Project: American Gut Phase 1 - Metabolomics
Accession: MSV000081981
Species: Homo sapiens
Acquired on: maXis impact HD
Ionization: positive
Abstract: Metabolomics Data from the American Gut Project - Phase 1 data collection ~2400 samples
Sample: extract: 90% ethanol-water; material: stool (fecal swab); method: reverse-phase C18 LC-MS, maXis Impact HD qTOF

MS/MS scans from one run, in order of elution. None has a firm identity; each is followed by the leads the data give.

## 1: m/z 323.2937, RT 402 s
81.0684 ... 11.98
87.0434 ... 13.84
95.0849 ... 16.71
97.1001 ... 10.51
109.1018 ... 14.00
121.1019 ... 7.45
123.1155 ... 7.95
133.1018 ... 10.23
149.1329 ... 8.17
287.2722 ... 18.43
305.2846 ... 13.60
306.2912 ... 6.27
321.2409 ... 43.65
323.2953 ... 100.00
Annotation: Precursor loses 2 H2O to 287.2722. Composition C21H39O2+; not identified further. Estimated probability 0.99.

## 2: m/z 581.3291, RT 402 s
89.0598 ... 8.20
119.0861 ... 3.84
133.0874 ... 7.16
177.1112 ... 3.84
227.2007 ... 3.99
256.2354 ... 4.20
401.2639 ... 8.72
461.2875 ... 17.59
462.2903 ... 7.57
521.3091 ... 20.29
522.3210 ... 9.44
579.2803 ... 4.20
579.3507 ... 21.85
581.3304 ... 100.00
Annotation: Precursor loses C2H4O2 to 521.3091, C6H12O6 to 401.2639. Ion formula probably C29H50NaO10+. This scan alone may not settle the call. Estimated probability 0.69.

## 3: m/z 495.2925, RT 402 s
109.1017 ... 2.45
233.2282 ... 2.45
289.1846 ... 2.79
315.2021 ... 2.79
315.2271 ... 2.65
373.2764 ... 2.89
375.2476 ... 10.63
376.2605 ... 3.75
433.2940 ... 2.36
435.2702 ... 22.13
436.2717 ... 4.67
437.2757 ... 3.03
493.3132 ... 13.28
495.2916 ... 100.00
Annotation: Precursor loses C2H4O2 to 435.2702, C6H12O6 to 315.2271. Ion formula probably C25H44NaO8+. This scan alone may not settle the call. Estimated probability 0.80.

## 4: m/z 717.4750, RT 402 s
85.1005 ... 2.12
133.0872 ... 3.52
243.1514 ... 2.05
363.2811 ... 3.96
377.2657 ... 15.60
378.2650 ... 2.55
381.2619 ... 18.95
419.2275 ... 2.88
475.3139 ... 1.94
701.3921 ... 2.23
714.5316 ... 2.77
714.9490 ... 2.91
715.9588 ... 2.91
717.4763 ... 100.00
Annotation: Ion formula probably C38H69O12+. This scan alone may not settle the call. Estimated probability 0.76.
Possible structures for C38H68O12 [M+H]+ (probability): 0.15 CCCCCCCCCCCC(=O)OCCOCCOCCOCCOCCOCCOCCOCCOCCOCCOc1ccccc1; 0.85 not listed

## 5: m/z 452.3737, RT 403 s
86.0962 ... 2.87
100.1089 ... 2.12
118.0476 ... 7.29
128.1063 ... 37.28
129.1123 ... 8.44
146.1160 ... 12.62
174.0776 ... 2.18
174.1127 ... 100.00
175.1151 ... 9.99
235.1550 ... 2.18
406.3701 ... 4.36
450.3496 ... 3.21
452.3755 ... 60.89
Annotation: Fragments with one fitting formula: 174.1127 C8H16NO3+. Tentative formulas, best first: C27H50NO4+, score 0.77. The first would be C27H49NO4 as [M+H]+. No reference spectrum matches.

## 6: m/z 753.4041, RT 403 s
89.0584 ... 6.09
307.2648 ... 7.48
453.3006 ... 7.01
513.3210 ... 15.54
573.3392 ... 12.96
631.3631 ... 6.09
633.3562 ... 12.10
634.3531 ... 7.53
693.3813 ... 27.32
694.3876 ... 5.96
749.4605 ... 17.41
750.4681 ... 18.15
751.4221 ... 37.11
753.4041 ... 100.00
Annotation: Precursor loses C2H4O2 to 693.3813, C6H12O6 to 573.3392. No confident formula. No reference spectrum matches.

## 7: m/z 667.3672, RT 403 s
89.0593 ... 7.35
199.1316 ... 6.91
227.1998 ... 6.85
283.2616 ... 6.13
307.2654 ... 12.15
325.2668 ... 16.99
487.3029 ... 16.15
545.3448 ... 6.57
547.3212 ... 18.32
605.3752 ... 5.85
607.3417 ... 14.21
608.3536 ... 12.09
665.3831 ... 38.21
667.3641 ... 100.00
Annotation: Precursor loses C6H12O6 to 487.3029. Fragments with one fitting formula: 89.0593 C4H9O2+. No confident formula. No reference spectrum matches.

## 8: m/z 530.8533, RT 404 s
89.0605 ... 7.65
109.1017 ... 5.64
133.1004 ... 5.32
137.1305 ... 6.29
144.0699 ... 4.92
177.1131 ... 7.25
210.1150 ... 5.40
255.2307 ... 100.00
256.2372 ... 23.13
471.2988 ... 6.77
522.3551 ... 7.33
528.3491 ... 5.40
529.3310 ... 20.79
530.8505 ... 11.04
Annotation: Fragments with one fitting formula: 133.1004 C10H13+, 109.1017 C8H13+, 89.0605 C4H9O2+. No confident formula. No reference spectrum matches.

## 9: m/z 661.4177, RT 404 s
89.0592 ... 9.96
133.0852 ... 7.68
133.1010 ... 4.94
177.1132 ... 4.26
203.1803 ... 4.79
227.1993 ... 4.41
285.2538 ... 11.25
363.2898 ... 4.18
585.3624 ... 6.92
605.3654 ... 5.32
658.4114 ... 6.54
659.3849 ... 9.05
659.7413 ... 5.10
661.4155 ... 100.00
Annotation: Ion formula probably C34H61O12+. This scan alone may not settle the call.

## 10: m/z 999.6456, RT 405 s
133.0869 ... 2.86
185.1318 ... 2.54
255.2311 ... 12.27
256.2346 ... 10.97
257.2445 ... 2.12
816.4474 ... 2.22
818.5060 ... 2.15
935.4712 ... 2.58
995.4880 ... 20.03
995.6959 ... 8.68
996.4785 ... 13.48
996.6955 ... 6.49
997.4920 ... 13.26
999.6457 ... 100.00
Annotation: Ion formula probably C48H96NaO19+. This ion alone may not settle the call.

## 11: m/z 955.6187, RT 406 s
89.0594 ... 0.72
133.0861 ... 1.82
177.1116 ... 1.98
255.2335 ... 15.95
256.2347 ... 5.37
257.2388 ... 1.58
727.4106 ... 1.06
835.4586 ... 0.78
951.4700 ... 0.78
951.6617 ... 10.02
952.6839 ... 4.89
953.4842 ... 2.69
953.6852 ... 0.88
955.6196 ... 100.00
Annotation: Composition C46H92NaO18+; not identified further. This ion alone may not settle the call.

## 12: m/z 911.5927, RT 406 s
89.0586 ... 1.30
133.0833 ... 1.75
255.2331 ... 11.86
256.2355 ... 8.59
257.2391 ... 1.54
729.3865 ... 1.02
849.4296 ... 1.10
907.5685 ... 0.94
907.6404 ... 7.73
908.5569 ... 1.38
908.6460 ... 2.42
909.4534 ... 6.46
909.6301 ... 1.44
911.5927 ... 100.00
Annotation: Ion formula probably C44H88NaO17+.

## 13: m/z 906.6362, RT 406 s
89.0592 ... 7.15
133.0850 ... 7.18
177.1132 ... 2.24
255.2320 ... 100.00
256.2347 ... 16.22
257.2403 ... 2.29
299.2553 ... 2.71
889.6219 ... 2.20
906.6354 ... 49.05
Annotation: [M+NH4]+ of C44H88O17; probably CCCCCCCCCCCCCC(=O)OCCOCCOCCOCCOCCOCCOCCOCCOCCOCCOCCOCCOCCOCCOCCO or a near isomer. Likely class: Fatty Acyls. Estimated probability 0.78.
Possible structures for C44H88O17 [M+NH4]+ (probability): 0.78 CCCCCCCCCCCCCC(=O)OCCOCCOCCOCCOCCOCCOCCOCCOCCOCCOCCOCCOCCOCCOCCO; 0.22 not listed

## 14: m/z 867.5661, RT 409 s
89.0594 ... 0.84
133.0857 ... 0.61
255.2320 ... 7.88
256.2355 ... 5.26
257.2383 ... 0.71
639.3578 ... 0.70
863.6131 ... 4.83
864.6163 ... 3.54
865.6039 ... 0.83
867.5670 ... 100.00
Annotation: Ion formula probably C42H84NaO16+. This ion alone may not settle the call.

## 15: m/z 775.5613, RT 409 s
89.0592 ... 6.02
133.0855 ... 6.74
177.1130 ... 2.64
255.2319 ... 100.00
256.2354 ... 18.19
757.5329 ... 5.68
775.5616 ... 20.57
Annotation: Ion formula probably C39H81O14+. What was isolated is the M+2 isotope of that ion. Estimated probability 0.67.
